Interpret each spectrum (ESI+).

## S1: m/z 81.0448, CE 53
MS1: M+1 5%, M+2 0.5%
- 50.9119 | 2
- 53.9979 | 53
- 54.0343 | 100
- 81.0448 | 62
Likely formula C4H4N2 ([M+H]+, ion C4H5N2+). Estimated probability 0.86. RT = 69 s.
Ranked candidates for C4H4N2 [M+H]+: Pyrimidine, c1cncnc1 0.23 | Pyridazine, c1ccnnc1 0.15 | Pyrazine, c1cnccn1 0.06 | cyclobut-3-ene-1,2-diimine, N=c1ccc1=N 0.05 | other 0.51
Peak formulas, by exact mass: 54.0343 = C3H4N+ loss of HCN | 81.0448 = C4H5N2+ (precursor)

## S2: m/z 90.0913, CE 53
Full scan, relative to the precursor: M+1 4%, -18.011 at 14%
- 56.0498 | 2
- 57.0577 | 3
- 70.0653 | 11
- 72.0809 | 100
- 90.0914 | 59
[M+H]+ of C4H11NO, probably Dimethylethanolamine, CN(C)CCO. Class: Organonitrogen compounds. Estimated probability 0.77. RT = 70 s.
Ranked candidates for C4H11NO [M+H]+: Dimethylethanolamine, CN(C)CCO 0.77 | other 0.23
Peak formulas, by exact mass: 72.0809 = C4H10N+ loss of H2O | 90.0914 = C4H12NO+ (precursor)

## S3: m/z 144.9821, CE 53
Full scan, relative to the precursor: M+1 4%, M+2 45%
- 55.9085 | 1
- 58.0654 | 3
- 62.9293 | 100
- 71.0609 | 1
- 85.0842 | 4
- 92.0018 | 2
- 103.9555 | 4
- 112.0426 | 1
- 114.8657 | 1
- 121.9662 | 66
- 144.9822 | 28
Reads as inorganic or metal-containing ion. Estimated probability 0.80. RT = 70 s

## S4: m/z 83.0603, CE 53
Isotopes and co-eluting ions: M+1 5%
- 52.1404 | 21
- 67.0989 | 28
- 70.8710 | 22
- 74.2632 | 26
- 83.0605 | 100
Best ion formula, uncertain: C4H7N2+. This scan alone may not settle the call. RT = 72 s

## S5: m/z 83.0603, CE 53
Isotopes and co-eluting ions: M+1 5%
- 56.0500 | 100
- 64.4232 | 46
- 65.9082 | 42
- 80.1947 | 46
Ion formula C4H7N2+; adduct and structure open. This scan alone may not settle the call. Much of the strong signal is not assigned to this ion. RT = 72 s

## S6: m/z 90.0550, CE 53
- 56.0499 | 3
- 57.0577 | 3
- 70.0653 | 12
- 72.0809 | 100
Ion formula C3H8NO2+; adduct and structure open. Much of the strong signal is not assigned to this ion. The spectrum may be mixed. RT = 73 s

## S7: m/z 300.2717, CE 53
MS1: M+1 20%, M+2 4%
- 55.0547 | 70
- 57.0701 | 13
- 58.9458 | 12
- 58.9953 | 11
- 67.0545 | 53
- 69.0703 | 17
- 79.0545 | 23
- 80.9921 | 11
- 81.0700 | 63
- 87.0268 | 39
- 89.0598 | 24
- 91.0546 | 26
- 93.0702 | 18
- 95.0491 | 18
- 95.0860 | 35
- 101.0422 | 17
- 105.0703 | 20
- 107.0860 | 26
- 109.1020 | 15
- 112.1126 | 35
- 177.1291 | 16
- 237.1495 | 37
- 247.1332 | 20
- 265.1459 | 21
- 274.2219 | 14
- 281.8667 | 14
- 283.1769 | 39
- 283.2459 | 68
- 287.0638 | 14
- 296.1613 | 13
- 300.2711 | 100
Likely formula C18H37NS ([M+H]+, ion C18H38NS+). This scan alone may not settle the call. Estimated probability 0.84. RT = 76 s.
Peak formulas, by exact mass: 55.0547 = C4H7+ | 57.0701 = C4H9+ | 58.9953 = C2H3S+ | 67.0545 = C5H7+ | 69.0703 = C5H9+ | 79.0545 = C6H7+ | 81.0700 = C6H9+ | 87.0268 = C4H7S+ | 93.0702 = C7H9+ | 95.0860 = C7H11+ | 101.0422 = C5H9S+ loss of C13H29N | 107.0860 = C8H11+ loss of C10H27NS | 109.1020 = C8H13+ loss of C10H25NS | 112.1126 = C7H14N+ loss of C11H24S | 283.2459 = C18H35S+ loss of NH3 | 300.2711 = C18H38NS+ (precursor)

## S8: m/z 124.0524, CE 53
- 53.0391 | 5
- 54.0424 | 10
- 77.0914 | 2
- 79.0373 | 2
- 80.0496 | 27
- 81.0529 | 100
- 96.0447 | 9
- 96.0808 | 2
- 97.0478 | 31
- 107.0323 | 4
Small ions: 96.0447 C5H6NO+, 80.0496 C5H6N+. The spectrum may be mixed. RT = 76 s

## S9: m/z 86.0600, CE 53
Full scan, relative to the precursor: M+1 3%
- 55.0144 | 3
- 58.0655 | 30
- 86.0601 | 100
Ion formula C4H8NO+; adduct and structure open. This scan alone may not settle the call. Estimated probability 0.97. RT = 76 s.
Peak formulas, by exact mass: 58.0655 = C3H8N+ loss of CO | 86.0601 = C4H8NO+ (precursor)

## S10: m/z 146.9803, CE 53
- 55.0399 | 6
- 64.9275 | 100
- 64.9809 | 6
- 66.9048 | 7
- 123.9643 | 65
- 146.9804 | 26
Reads as inorganic or metal-containing ion. Estimated probability 0.65. RT = 79 s

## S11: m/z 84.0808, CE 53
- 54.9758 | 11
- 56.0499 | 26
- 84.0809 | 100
Likely formula C5H9N ([M+H]+, ion C5H10N+). This scan alone may not settle the call. Estimated probability 0.81. The spectrum may be mixed. RT = 79 s.
Peak formulas, by exact mass: 56.0499 = C3H6N+ loss of C2H4 | 84.0809 = C5H10N+ (precursor)

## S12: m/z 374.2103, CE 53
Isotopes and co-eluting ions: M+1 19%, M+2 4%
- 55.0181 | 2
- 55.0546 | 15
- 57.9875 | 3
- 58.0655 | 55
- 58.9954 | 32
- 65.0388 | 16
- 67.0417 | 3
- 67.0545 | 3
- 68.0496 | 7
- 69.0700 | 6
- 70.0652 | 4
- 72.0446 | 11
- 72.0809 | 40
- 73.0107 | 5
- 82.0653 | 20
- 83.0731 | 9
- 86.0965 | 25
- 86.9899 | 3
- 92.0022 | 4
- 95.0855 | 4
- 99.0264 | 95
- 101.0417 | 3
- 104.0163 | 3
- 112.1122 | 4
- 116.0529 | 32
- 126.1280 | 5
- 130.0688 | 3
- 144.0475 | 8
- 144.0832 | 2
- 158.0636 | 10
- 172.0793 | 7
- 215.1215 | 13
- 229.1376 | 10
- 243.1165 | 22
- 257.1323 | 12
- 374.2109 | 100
Formula candidates: C17H32N3O4S+ (score 0.57, explains 100%). Top candidate: [M+H]+ of C17H31N3O4S. Assuming C17H32N3O4S+: assigned ions: 257.1323 C12H21N2O2S+, 243.1165 C11H19N2O2S+, 229.1376 C11H21N2OS+, 215.1215 C10H19N2OS+, 172.0793 C8H14NOS+, 158.0636 C7H12NOS+, 144.0475 C6H10NOS+, 126.1280 C8H16N+, 116.0529 C5H10NS+, 112.1122 C7H14N+, 99.0264 C5H7S+, 86.0965 C5H12N+, 82.0653 C5H8N+, 73.0107 C3H5S+, 72.0809 C4H10N+, 72.0446 C3H6NO+, 69.0700 C5H9+, 68.0496 C4H6N+, 65.0388 C5H5+, 58.9954 C2H3S+, 58.0655 C3H8N+, 55.0546 C4H7+. RT = 79 s

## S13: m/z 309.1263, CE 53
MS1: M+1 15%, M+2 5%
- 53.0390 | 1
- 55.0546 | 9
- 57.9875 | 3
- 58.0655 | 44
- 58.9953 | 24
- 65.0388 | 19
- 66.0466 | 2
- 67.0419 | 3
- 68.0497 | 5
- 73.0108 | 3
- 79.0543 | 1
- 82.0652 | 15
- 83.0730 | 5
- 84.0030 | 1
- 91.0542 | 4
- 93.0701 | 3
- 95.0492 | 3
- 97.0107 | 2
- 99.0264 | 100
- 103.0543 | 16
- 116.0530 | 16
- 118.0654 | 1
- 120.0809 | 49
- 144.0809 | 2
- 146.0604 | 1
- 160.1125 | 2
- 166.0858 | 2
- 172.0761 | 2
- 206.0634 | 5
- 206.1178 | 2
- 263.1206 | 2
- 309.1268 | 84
Likely formula C15H20N2O3S ([M+H]+, ion C15H21N2O3S+). Class: Carboxylic acids and derivatives. Estimated probability 0.84. RT = 79 s.
Ranked candidates for C15H20N2O3S [M+H]+: CC1(C)NC(C(=O)NC(Cc2ccccc2)C(=O)O)CS1 (in silico) 0.20 | other 0.80
Peak formulas, by exact mass: 55.0546 = C4H7+ | 58.0655 = C3H8N+ | 58.9953 = C2H3S+ | 65.0388 = C5H5+ | 68.0497 = C4H6N+ | 82.0652 = C5H8N+ | 91.0542 = C7H7+ | 99.0264 = C5H7S+ | 103.0543 = C8H7+ | 116.0530 = C5H10NS+ loss of C10H11NO3 | 120.0809 = C8H10N+ loss of C7H11NO3S | 206.0634 = C11H12NOS+ loss of C4H9NO2 | 309.1268 = C15H21N2O3S+ (precursor)

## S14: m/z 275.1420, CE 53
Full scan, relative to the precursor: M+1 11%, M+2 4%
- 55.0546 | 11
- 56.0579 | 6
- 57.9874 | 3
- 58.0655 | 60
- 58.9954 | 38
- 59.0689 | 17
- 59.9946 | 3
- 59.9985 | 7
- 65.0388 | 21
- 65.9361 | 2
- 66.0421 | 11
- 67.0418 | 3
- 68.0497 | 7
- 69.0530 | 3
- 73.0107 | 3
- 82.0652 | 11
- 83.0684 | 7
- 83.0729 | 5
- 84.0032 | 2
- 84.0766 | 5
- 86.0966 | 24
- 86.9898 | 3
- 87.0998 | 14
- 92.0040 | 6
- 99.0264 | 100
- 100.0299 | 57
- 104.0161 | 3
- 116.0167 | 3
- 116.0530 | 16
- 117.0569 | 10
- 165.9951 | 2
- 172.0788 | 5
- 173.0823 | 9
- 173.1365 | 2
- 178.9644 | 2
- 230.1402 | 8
Best ion formula, uncertain: C12H23N2O3S+. Estimated probability 0.54. RT = 79 s.
Peak formulas, by exact mass: 55.0546 = C4H7+ | 58.0655 = C3H8N+ | 58.9954 = C2H3S+ | 65.0388 = C5H5+ | 68.0497 = C4H6N+ | 82.0652 = C5H8N+ loss of C7H15NO3S | 86.0966 = C5H12N+ loss of C7H11NO3S | 99.0264 = C5H7S+ loss of C7H16N2O3 | 116.0530 = C5H10NS+ loss of C7H13NO3 | 117.0569 = C8H7N+• | 172.0788 = C8H14NOS+ loss of C4H9NO2

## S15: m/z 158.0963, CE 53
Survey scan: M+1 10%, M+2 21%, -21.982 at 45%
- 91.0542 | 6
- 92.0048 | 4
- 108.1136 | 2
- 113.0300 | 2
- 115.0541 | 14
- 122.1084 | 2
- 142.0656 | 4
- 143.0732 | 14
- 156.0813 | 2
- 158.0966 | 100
Likely formula C11H11N ([M+H]+, ion C11H12N+). Estimated probability 0.85. RT = 80 s.
Ranked candidates for C11H11N [M+H]+: 2,6-Dimethylquinoline, Cc1ccc2nc(C)ccc2c1 0.14 | 2,4-dimethylquinoline, Cc1cc(C)c2ccccc2n1 0.08 | 2,7-dimethylquinoline, Cc1ccc2ccc(C)nc2c1 0.06 | 2,8-dimethylquinoline, Cc1ccc2cccc(C)c2n1 0.05 | other 0.67
Peak formulas, by exact mass: 91.0542 = C7H7+ loss of C4H5N | 115.0541 = C9H7+ loss of C2H5N | 142.0656 = C10H8N+ loss of CH4 | 143.0732 = C10H9N+• | 158.0966 = C11H12N+ (precursor)

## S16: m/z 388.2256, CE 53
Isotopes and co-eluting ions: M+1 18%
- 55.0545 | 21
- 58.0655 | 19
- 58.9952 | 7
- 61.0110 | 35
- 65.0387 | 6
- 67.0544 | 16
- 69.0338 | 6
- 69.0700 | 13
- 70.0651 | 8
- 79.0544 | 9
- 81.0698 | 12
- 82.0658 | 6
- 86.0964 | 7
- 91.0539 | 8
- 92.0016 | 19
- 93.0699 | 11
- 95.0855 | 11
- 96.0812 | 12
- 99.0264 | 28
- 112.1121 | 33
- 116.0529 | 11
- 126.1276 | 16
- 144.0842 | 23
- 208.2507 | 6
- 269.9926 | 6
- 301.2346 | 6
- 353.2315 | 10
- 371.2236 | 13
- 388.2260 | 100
Small ions: 126.1276 C8H16N+, 112.1121 C7H14N+, 96.0812 C6H10N+, 95.0855 C7H11+, 93.0699 C7H9+, 91.0539 C7H7+, 86.0964 C5H12N+, 81.0698 C6H9+, 79.0544 C6H7+, 70.0651 C4H8N+, 69.0700 C5H9+, 69.0338 C4H5O+, 67.0544 C5H7+, 65.0387 C5H5+, 58.0655 C3H8N+, 55.0545 C4H7+. Possible markers: 91.0539 (benzyl or tropylium), 86.0964 (leucine or isoleucine immonium), 70.0651 (proline immonium). RT = 80 s

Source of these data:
Species: Mus musculus
Acquired on: Thermo Q Exactive Orbitrap
Dose: 3 µg per mouse
Material: duodenum intestinal content
Treatment: intracerebroventricular leptin
Time: 4 h after injection
Run details: sample source: Intestinal content; chromatography: HILIC; Merck SeQuant ZIC-HILIC (150 x 2.1 mm, 5 µm)
Title: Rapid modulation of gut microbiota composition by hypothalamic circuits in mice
